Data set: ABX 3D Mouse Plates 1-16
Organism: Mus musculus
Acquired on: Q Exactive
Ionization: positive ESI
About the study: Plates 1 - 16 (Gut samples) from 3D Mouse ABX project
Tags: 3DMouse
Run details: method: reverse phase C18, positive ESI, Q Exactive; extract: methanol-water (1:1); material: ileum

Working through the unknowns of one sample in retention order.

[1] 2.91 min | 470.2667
70.066 999 C4H8N+
72.081 944 C4H10N+
84.045 204 C4H6NO+
84.081 286 C5H10N+
86.097 939 C5H12N+
110.072 517 C5H8N3+
120.081 358 C8H10N+
129.102 319 C6H13N2O+
136.076 153 C8H10NO+
145.029 264 C9H5O2+
147.044 295 C9H7O2+
177.055 986 C10H9O3+
183.150 152 C10H19N2O+
206.118 658 C12H16NO2+
229.155 211 C11H21N2O3+
236.129 265 C13H18NO3+
294.218 355 C16H28N3O2+
470.265 425 C26H36N3O5+ (precursor)
What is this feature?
C26H36N3O5+; most likely C26H35N3O5 as [M+H]+. No structure assigned. (p = 0.79).
Ranked candidates for C26H35N3O5 [M+H]+: 8% COc1cc(C=CC(=O)N(CCCCNCCCN)C(=O)CCc2ccc(O)cc2)ccc1O (in silico) | 4% COc1cc(C=CC(=O)N(CCCCN)CCCNC(=O)CCc2ccc(O)cc2)ccc1O (in silico) | 88% something else

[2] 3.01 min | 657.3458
70.066 999 C4H8N+
72.081 322 C4H10N+
84.045 115 C4H6NO+
84.081 133 C5H10N+
86.097 933 C5H12N+
102.055 231 C4H8NO2+
110.072 117 C5H8N3+
120.081 155 C8H10N+
129.102 135 C6H13N2O+
130.050 120 C5H8NO3+
136.076 220 C8H10NO+
143.118 620 C7H15N2O+
147.077 203 C5H11N2O3+
171.113 440 C8H15N2O2+
200.140 385 C9H18N3O2+
228.135 176 C10H18N3O3+
245.114 601 C10H17N2O5+
300.156 243 C13H22N3O5+
What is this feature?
Best ion formula, uncertain: C29H49N6O11+. (p = 0.58)

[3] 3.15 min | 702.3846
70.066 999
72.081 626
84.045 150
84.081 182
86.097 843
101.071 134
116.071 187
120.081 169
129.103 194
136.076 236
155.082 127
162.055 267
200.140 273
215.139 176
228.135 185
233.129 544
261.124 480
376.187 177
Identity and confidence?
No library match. No confident formula. By mass alone: 155.082 C7H11N2O2+, 136.076 C8H10NO+, 129.103 C6H13N2O+, 120.081 C8H10N+, 116.071 C5H10NO2+, 101.071 C4H9N2O+, 86.097 C5H12N+, 84.081 C5H10N+, 84.045 C4H6NO+, 72.081 C4H10N+, 70.066 C4H8N+.

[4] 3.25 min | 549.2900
70.066 599 C4H8N+
72.081 362 C4H10N+
84.045 101 C4H6NO+
84.081 131 C5H10N+
86.097 999 C5H12N+
100.076 171 C5H10NO+
104.053 79
110.072 118 C5H8N3+
116.071 472 C5H10NO2+
120.081 500 C8H10N+
129.102 155 C6H13N2O+
136.076 114 C8H10NO+
146.082 657 C6H12NO3+
159.092 85 C10H11N2+
201.124 78 C9H17N2O3+
259.166 396 C12H23N2O4+
263.139 394 C14H19N2O3+
287.160 214 C13H23N2O5+
Annotation?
Best ion formula, uncertain: C27H41N4O8+. (p = 0.72)

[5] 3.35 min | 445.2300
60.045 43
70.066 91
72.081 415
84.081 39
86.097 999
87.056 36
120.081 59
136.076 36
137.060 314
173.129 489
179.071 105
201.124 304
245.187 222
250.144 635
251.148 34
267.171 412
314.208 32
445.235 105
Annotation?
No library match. Formula candidates: C19H33N4O8+ 0.27. By mass alone: 173.129 C8H17N2O2+, 120.081 C8H10N+, 86.097 C5H12N+, 72.081 C4H10N+, 70.066 C4H8N+.

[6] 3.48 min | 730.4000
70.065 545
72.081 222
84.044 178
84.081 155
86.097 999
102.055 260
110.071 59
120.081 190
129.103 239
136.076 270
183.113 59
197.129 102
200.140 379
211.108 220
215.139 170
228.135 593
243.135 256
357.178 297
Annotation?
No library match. No confident formula. By mass alone: 136.076 C8H10NO+, 129.103 C6H13N2O+, 120.081 C8H10N+, 110.071 C5H8N3+, 102.055 C4H8NO2+, 86.097 C5H12N+, 84.081 C5H10N+, 84.044 C4H6NO+, 72.081 C4H10N+, 70.065 C4H8N+.

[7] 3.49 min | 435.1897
55.055 9
69.070 7
70.066 63 C4H8N+
72.081 101 C4H10N+
74.060 38 C3H8NO+
84.045 9
84.081 24 C5H10N+
86.097 258 C5H12N+
87.100 18
90.055 31 C3H8NO2+
110.071 47
120.081 55 C8H10N+
129.102 7
143.118 6
171.149 6
187.145 7
199.181 8
435.190 999 C23H28N2NaO5+ (precursor)
What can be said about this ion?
C23H28N2NaO5+; most likely C23H28N2O5 as [M+Na]+. No structure assigned. This ion alone may not settle the call. (p = 0.89)

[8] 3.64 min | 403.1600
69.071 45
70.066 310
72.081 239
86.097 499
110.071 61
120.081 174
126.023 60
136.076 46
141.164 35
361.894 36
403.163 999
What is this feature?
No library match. Formula candidates: C20H24FN4O2S+ 0.88. If right, neutral C20H23FN4O2S, [M+H]+. Under C20H24FN4O2S+: fragment formulas: 136.076 C8H10NO+, 120.081 C8H10N+, 110.071 C5H8N3+, 86.097 C5H12N+, 72.081 C4H10N+, 70.066 C4H8N+, 69.071 C5H9+.

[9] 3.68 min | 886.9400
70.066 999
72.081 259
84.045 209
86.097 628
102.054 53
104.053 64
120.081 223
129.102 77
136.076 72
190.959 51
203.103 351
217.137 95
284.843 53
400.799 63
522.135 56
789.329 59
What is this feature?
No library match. No confident formula. By mass alone: 129.102 C6H13N2O+, 120.081 C8H10N+, 86.097 C5H12N+, 84.045 C4H6NO+, 72.081 C4H10N+, 70.066 C4H8N+.

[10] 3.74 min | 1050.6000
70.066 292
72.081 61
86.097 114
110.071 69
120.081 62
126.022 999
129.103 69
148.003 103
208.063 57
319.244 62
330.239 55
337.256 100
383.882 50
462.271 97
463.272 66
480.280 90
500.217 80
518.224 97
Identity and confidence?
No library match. No confident formula. By mass alone: 129.103 C6H13N2O+, 120.081 C8H10N+, 110.071 C5H8N3+, 86.097 C5H12N+, 72.081 C4H10N+, 70.066 C4H8N+.

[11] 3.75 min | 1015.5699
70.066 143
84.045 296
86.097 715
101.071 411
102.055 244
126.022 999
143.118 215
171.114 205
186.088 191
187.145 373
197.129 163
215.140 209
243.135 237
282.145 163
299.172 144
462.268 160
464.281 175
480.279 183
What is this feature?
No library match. No confident formula. By mass alone: 143.118 C7H15N2O+, 102.055 C4H8NO2+, 101.071 C4H9N2O+, 86.097 C5H12N+, 84.045 C4H6NO+, 70.066 C4H8N+.

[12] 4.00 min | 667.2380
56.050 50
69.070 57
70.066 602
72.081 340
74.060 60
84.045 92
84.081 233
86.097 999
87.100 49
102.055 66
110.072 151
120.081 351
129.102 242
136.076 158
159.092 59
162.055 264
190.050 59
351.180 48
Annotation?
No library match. No confident formula. By mass alone: 159.092 C10H11N2+, 136.076 C8H10NO+, 129.102 C6H13N2O+, 120.081 C8H10N+, 110.072 C5H8N3+, 102.055 C4H8NO2+, 86.097 C5H12N+, 84.081 C5H10N+, 84.045 C4H6NO+, 74.060 C3H8NO+, 72.081 C4H10N+, 70.066 C4H8N+, 69.070 C5H9+.

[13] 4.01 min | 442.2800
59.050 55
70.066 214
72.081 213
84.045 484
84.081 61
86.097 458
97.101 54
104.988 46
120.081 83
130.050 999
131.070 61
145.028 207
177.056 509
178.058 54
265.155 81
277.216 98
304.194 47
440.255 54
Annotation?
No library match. No confident formula. By mass alone: 130.050 C5H8NO3+, 120.081 C8H10N+, 97.101 C7H13+, 86.097 C5H12N+, 84.081 C5H10N+, 84.045 C4H6NO+, 72.081 C4H10N+, 70.066 C4H8N+, 59.050 C3H7O+.

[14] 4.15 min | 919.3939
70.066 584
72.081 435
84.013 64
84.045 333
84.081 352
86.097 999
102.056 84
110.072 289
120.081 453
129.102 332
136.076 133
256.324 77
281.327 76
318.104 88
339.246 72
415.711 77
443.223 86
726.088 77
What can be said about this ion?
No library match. No confident formula. By mass alone: 120.081 C8H10N+, 110.072 C5H8N3+, 102.056 C4H8NO2+, 86.097 C5H12N+, 84.081 C5H10N+, 84.045 C4H6NO+, 72.081 C4H10N+, 70.066 C4H8N+.

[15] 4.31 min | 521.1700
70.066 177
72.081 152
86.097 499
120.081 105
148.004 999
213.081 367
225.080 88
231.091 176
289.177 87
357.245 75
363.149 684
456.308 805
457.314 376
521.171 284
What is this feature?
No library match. No confident formula. By mass alone: 120.081 C8H10N+, 86.097 C5H12N+, 72.081 C4H10N+, 70.066 C4H8N+.

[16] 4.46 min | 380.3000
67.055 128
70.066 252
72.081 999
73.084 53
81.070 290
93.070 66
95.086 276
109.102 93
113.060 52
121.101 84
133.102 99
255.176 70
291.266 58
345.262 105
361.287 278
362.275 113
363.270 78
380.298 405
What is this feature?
Best ion formula, uncertain: C22H39N2O3+. What was isolated is the M+1 isotope of that ion. (p = 0.77)

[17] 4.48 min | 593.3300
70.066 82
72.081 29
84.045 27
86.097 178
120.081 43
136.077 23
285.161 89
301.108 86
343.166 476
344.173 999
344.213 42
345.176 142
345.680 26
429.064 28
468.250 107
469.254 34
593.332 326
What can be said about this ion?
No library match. No confident formula. By mass alone: 86.097 C5H12N+, 70.066 C4H8N+.

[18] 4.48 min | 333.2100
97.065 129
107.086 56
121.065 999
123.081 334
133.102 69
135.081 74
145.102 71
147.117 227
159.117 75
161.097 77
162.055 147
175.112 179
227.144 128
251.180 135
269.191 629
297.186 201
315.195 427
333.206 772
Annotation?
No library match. No confident formula. By mass alone: 159.117 C12H15+, 147.117 C11H15+, 145.102 C11H13+, 133.102 C10H13+, 123.081 C8H11O+, 121.065 C8H9O+, 107.086 C8H11+, 97.065 C6H9O+.

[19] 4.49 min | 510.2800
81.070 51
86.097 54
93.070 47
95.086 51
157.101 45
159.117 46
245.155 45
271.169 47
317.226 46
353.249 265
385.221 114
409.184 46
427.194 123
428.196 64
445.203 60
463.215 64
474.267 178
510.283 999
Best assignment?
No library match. No confident formula. By mass alone: 159.117 C12H15+, 157.101 C12H13+, 95.086 C7H11+, 93.070 C7H9+, 86.097 C5H12N+, 81.070 C6H9+.

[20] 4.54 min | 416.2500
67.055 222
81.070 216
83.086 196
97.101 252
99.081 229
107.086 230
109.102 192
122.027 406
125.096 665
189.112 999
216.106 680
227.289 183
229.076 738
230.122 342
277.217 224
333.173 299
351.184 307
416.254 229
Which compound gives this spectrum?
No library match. No confident formula. By mass alone: 125.096 C8H13O+, 109.102 C8H13+, 107.086 C8H11+, 99.081 C6H11O+, 97.101 C7H13+, 81.070 C6H9+, 67.055 C5H7+.

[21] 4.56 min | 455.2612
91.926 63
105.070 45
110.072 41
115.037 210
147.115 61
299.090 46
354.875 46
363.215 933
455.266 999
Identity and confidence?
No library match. Formula candidates: C22H40NaO8+ 0.11.

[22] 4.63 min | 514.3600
59.050 827 C3H7O+
86.097 85
103.075 155 C5H11O2+
112.112 288
116.071 112
117.091 72 C6H13O2+
131.071 999 C6H11O3+
146.097 57
175.133 26
189.113 54 C9H17O4+
229.156 37
259.181 433
287.176 250
447.348 42
Identity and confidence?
Best ion formula, uncertain: C24H52NO10+. (p = 0.82)

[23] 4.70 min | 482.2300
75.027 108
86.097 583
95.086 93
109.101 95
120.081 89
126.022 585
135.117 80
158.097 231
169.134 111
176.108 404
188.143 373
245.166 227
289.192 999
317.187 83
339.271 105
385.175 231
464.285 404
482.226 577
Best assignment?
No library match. Formula candidates: C21H37N3NaO6S+ 0.09. By mass alone: 169.134 C9H17N2O+, 158.097 C11H12N+, 135.117 C10H15+, 120.081 C8H10N+, 109.101 C8H13+, 95.086 C7H11+, 86.097 C5H12N+.

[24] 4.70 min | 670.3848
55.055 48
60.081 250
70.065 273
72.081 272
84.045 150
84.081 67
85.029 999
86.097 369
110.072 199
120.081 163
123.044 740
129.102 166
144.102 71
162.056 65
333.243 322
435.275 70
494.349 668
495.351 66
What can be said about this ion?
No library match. No confident formula. By mass alone: 123.044 C7H7O2+, 120.081 C8H10N+, 110.072 C5H8N3+, 86.097 C5H12N+, 85.029 C4H5O2+, 84.081 C5H10N+, 84.045 C4H6NO+, 72.081 C4H10N+, 70.065 C4H8N+, 60.081 C3H10N+.

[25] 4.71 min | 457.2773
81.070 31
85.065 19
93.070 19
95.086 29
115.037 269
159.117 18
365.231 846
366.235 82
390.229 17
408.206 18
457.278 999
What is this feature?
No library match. Formula candidates: C22H42NaO8+ 0.51. If right, neutral C22H42O8, [M+Na]+. Under C22H42NaO8+: fragments: 365.231 C19H34NaO5+, 115.037 C3H8NaO3+.
